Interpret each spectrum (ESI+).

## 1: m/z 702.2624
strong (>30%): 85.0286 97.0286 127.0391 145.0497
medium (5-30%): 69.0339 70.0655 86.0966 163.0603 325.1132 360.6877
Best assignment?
Tentative formulas, best first: C31H44NO17+, score 0.74. Under C31H44NO17+: fragments: 325.1132 C12H21O10+, 163.0603 C6H11O5+, 145.0497 C6H9O4+, 127.0391 C6H7O3+, 97.0286 C5H5O2+, 85.0286 C4H5O2+, 69.0339 C4H5O+. Elutes at 63 s.

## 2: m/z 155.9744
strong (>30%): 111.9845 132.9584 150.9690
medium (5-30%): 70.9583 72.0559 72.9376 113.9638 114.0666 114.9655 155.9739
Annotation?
Likely inorganic or metal-containing ion. (p = 0.80). Elutes at 123 s.

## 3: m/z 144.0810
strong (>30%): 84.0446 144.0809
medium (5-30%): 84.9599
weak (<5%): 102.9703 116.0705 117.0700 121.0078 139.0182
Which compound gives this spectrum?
Ion formula probably C10H10N+. Possibly formed in the source. Elutes at 133 s.

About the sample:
Organism or sample type: Bacteroides thetaiotaomicron
Instrument: Q Exactive
Preparation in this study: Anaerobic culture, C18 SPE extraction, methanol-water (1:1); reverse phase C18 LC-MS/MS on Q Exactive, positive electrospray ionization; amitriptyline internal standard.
Medium: PSB
Strain: VPI-5482
Treatment: Ketchup extract
Time: 0 h
Method: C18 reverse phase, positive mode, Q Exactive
Extract: C18 SPE, methanol-water (1:1)
Study: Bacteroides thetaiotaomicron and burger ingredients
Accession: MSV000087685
